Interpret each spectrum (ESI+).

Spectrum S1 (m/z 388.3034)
347.2164 100, 303.2298 77 (C20H31O2+ (loss of CH11NO3)), 293.2452 76 (C19H33O2+ (loss of C2H9NO3)),
321.2399 64 (C20H33O3+ (loss of CH9NO2)), 339.2493 57 (C20H35O4+ (loss of CH7NO)), 307.2605 56 (C20H35O2+ (loss of CH7NO3)),
308.2552 34 (C19H34NO2+ (loss of C2H8O3)), 353.2657 33 (C21H37O4+ (loss of H2O + NH3)), 135.1154 33 (C10H15+),
347.2630 33, 121.0999 30 (C9H13+), 275.2345 30 (C19H31O+),
149.1310 29 (C11H17+), 257.2242 27 (C19H29+), 218.1450 26,
123.1156 24 (C9H15+), 163.1466 24 (C12H19+), 357.2242 21,
347.1810 21, 311.1976 21, 153.1260 20 (C10H17O+),
175.1466 20 (C13H19+), 189.1103 20 (C9H17O4+), 133.1000 20 (C10H13+),
231.1561 19 (C12H23O4+), 125.0950 19 (C8H13O+), 151.1104 19 (C10H15O+),
181.1573 19 (C12H21O+)
Which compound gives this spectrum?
Composition C21H42NO5+; not identified further. Elutes at 9.8 min.

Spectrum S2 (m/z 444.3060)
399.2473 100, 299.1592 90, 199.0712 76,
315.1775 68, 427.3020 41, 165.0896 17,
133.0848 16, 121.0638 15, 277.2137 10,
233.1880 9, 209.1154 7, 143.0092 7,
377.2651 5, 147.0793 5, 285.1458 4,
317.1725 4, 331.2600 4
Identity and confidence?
Precursor loses C2H7N to 399.2473. Fragments with one fitting formula: 165.0896 C10H13O2+, 133.0848 C6H13O3+, 121.0638 C8H9O+. Possible markers: 133.0848 (polyethylene glycol unit). Elutes at 9.7 min.

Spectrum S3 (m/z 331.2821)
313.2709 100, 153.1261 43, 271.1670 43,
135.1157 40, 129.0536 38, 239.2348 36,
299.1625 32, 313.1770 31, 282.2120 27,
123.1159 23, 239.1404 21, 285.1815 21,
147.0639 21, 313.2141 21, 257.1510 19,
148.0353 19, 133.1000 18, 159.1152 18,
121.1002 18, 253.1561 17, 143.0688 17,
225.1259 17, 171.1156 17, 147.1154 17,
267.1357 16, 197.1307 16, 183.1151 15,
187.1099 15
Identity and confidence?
Ion formula probably C19H39O4+. Elutes at 9.6 min.

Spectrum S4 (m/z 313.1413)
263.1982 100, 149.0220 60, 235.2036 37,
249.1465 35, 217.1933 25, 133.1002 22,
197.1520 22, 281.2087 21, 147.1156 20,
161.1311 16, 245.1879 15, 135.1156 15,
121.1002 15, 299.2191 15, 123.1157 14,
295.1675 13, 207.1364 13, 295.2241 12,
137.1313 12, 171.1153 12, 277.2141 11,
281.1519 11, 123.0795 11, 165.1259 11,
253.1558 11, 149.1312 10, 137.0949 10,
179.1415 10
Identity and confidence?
C19H21O4+; most likely C19H20O4 as [M+H]+. No structure assigned. Elutes at 9.8 min.

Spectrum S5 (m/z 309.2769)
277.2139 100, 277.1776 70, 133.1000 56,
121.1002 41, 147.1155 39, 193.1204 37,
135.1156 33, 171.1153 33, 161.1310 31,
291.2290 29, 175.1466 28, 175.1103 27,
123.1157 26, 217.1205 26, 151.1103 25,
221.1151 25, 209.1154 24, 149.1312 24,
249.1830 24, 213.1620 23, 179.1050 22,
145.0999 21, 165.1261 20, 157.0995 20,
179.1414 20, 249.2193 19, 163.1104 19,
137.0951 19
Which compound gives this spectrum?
C20H37O2+; most likely C20H36O2 as [M+H]+. No structure assigned. Elutes at 9.7 min.

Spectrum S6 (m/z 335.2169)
335.2163 100 (C18H32NaO4+ (precursor)), 133.0848 21, 195.1210 17,
303.1929 12, 317.2083 8, 275.1980 6 (C18H27O2+ (loss of H5NaO2)),
177.1103 6, 130.0851 5, 261.1824 5 (C17H25O2+ (loss of CH7NaO2)),
133.0998 3 (C10H13+), 285.1825 3, 151.0952 3 (C6H15O4+),
159.1152 3 (C12H15+), 289.2133 3, 145.0997 3 (C11H13+),
243.1357 3, 121.0999 3 (C9H13+), 173.1309 3 (C13H17+),
257.1876 3 (C18H25O+ (loss of H7NaO3)), 317.2445 3, 135.0791 3 (C9H11O+),
135.1155 3 (C10H15+), 201.1618 2 (C15H21+), 177.0894 2 (C11H13O2+),
299.1983 2, 215.1043 2, 201.1250 2,
215.1410 2 (C15H19O+)
Which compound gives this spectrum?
C18H32NaO4+; most likely C18H32O4 as [M+Na]+. No structure assigned. This ion alone may not settle the call. Elutes at 9.6 min.

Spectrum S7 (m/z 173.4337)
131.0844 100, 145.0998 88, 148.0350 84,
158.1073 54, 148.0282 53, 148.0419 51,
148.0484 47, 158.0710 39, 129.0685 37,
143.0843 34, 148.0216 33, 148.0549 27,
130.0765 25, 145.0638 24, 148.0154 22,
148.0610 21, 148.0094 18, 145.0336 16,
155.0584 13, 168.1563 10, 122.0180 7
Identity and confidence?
No annotation. Elutes at 9.6 min.

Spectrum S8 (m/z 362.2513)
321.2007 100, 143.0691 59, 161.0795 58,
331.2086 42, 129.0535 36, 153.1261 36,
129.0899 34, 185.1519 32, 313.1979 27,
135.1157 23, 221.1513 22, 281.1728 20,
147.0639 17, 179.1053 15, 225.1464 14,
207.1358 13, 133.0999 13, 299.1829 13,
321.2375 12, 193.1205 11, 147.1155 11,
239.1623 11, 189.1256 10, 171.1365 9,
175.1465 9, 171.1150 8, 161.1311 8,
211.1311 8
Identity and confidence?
Precursor loses CH5N to 331.2086. Fragments with one fitting formula: 171.1365 C10H19O2+, 171.1150 C13H15+, 161.1311 C12H17+, 161.0795 C7H13O4+, 153.1261 C10H17O+, 147.1155 C11H15+, 147.0639 C6H11O4+, 143.0691 C7H11O3+, 135.1157 C10H15+, 133.0999 C10H13+, 129.0899 C7H13O2+, 129.0535 C6H9O3+. Elutes at 9.6 min.

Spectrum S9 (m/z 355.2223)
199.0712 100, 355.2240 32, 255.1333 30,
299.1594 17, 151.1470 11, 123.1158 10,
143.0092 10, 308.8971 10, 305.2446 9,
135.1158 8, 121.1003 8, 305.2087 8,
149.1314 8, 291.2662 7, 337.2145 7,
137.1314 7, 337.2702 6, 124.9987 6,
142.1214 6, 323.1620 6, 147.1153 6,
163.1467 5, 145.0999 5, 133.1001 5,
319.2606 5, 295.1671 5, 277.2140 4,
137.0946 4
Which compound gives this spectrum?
Precursor loses C4H8 to 299.1594. Ranked ion formulas (unconfirmed): C16H36O6P+, score 0.60; C21H32NaO3+, score 0.37. If right, neutral C16H35O6P, [M+H]+. Assuming C16H36O6P+: peaks explained: 299.1594 C12H28O6P+, 255.1333 C10H24O5P+, 199.0712 C6H16O5P+, 163.1467 C12H19+, 151.1470 C11H19+, 149.1314 C11H17+, 147.1153 C11H15+, 145.0999 C11H13+, 143.0092 C2H8O5P+, 137.1314 C10H17+, 137.0946 C9H13O+, 135.1158 C10H15+, 133.1001 C10H13+, 124.9987 C2H6O4P+, 123.1158 C9H15+, 121.1003 C9H13+. Elutes at 9.6 min.

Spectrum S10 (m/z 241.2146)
200.1990 100, 191.1777 97 (C14H23+ (loss of CH6O2)), 135.1157 64,
209.1881 45 (C14H25O+ (loss of CH4O)), 121.1002 42 (C9H13+), 149.1312 30,
185.0943 14, 125.0950 13 (C8H13O+), 139.1106 12 (C9H15O+),
123.1158 12 (C9H15+), 153.1260 11 (C10H17O+ (loss of C5H12O)), 163.1467 8 (C12H19+ (loss of C3H10O2)),
241.2134 7 (C15H29O2+ (precursor)), 167.1416 6 (C11H19O+ (loss of C4H10O)), 199.1096 4,
223.1061 4, 157.0995 4
Annotation?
Composition C15H29O2+; not identified further. Class: Fatty Acyls. Elutes at 9.6 min.

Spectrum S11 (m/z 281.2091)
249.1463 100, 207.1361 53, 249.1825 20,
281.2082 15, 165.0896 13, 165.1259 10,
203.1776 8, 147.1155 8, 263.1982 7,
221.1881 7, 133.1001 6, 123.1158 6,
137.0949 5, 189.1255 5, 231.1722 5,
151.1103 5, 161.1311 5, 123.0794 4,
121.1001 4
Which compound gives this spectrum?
Composition C17H29O3+; not identified further. Elutes at 9.6 min.

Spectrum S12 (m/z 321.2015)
321.2010 100 (C17H30NaO4+ (precursor)), 303.2290 15, 289.1776 8,
133.1001 5 (C10H13+), 121.1002 5 (C9H13+), 275.2343 5,
147.1156 5 (C11H15+), 159.1154 5 (C12H15+), 261.1831 4 (C17H25O2+ (loss of H5NaO2)),
303.1931 4, 135.1158 4 (C10H15+), 187.1464 4 (C14H19+),
173.0945 4 (C12H13O+), 123.1157 4 (C9H15+), 173.1310 4 (C13H17+),
149.1310 3 (C11H17+), 148.0327 3, 148.0400 3,
201.1252 3 (C14H17O+), 247.1669 3 (C16H23O2+ (loss of CH7NaO2)), 201.1617 3 (C15H21+),
145.0998 3 (C11H13+), 285.2188 3, 157.0996 3 (C12H13+),
123.0791 3 (C8H11O+), 243.1721 3 (C17H23O+ (loss of H7NaO3)), 151.1102 3 (C10H15O+),
149.0947 3 (C10H13O+)
Which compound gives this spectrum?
Composition C17H30NaO4+; not identified further. This ion alone may not settle the call. Elutes at 9.7 min.

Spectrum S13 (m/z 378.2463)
185.0792 100 (C9H13O4+), 129.0172 78 (C5H5O4+), 259.1517 28 (C13H23O5+),
157.0117 9 (C6H5O5+), 139.0014 4
What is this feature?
[M+NH4]+ of C18H32O7, probably Tributyl citrate, CCCCOC(=O)CC(O)(CC(=O)OCCCC)C(=O)OCCCC. Class: Carboxylic acids and derivatives. Elutes at 9.8 min.
Possible structures for C18H32O7 [M+NH4]+ (probability): Tributyl citrate, CCCCOC(=O)CC(O)(CC(=O)OCCCC)C(=O)OCCCC (70%); tris(2-methylpropyl) 2-hydroxypropane-1,2,3-tricarboxylate, CC(C)COC(=O)CC(O)(CC(=O)OCC(C)C)C(=O)OCC(C)C (5%); dibutyl 2-(1-butylperoxyethenyl)-2-hydroxybutanedioate, C=C(OOCCCC)C(O)(CC(=O)OCCCC)C(=O)OCCCC (3%); other (22%)

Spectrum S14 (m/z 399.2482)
199.0712 100 (C6H16O5P+), 299.1593 69 (C12H28O6P+), 399.2476 37 (C18H40O7P+ (precursor)),
277.2137 20, 317.2088 10, 143.0091 10 (C2H8O5P+),
313.1908 9 (C17H30O3P+ (loss of CH10O4)), 147.1156 8 (C11H15+), 133.1001 7 (C10H13+),
165.1261 6 (C11H17O+), 121.1001 6 (C9H13+), 349.2346 6,
243.0974 6 (C8H20O6P+), 135.1156 6 (C10H15+), 291.2292 6,
296.2923 5, 381.2396 5, 161.1308 5 (C12H17+),
367.1871 5, 349.1649 5, 142.1214 5,
145.0999 5 (C11H13+), 289.2137 4, 259.2034 4,
159.1154 4 (C12H15+)
Which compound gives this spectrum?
[M+H]+ of C18H39O7P; a weak lead is Tri(butoxyethyl)phosphate, CCCCOCCOP(=O)(OCCOCCCC)OCCOCCCC or something close to it. Class: Organic phosphoric acids and derivatives. Elutes at 9.8 min.
Possible structures for C18H39O7P [M+H]+ (probability): Tri(butoxyethyl)phosphate, CCCCOCCOP(=O)(OCCOCCCC)OCCOCCCC (58%); tris[1-(2-methylpropoxy)ethyl] phosphate, CC(C)COC(C)OP(=O)(OC(C)OCC(C)C)OC(C)OCC(C)C (8%); other (34%)

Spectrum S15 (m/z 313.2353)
263.1982 100 (C17H27O2+ (loss of CH6O2)), 235.2034 20 (C16H27O+ (loss of C2H6O3)), 281.2086 17 (C17H29O3+ (loss of CH4O)),
217.1931 15 (C16H25+ (loss of C2H8O4)), 147.1155 11 (C11H15+), 245.1879 11 (C17H25O+ (loss of CH8O3)),
133.1001 11 (C10H13+), 313.2330 10 (C18H33O4+ (precursor)), 165.1260 10 (C11H17O+),
161.1311 9 (C12H17+), 245.2242 8, 123.1159 8 (C9H15+),
135.1157 7 (C10H15+), 121.1002 7 (C9H13+), 179.1414 6 (C12H19O+),
137.0948 6 (C9H13O+), 295.2244 6 (C18H31O3+ (loss of H2O)), 263.2327 6,
149.1311 6 (C11H17+), 137.1314 6 (C10H17+), 227.1773 6 (C17H23+ (loss of CH10O4)),
249.1462 6, 299.2186 6 (C17H31O4+ (loss of CH2)), 151.1104 5 (C10H15O+),
277.2140 5 (C18H29O2+ (loss of 2 H2O)), 175.1466 5, 163.1466 4 (C12H19+),
239.1409 4
Identity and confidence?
C18H33O4+; most likely C18H32O4 as [M+H]+. No structure assigned. Elutes at 9.8 min.

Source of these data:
MS platform: Orbitrap Fusion
Preparation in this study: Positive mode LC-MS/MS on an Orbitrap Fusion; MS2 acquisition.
Study design: Interlaboratory comparison of LC-MS profiling of marine dissolved organic matter and algal extracts. Samples include algal extract alone, a marine DOM matrix, and mixtures of algal extract with the matrix at different proportions.
Method: positive mode, MS2, Orbitrap Fusion
Title: DOM Interlab-LCMS 2021 - lab20
Repository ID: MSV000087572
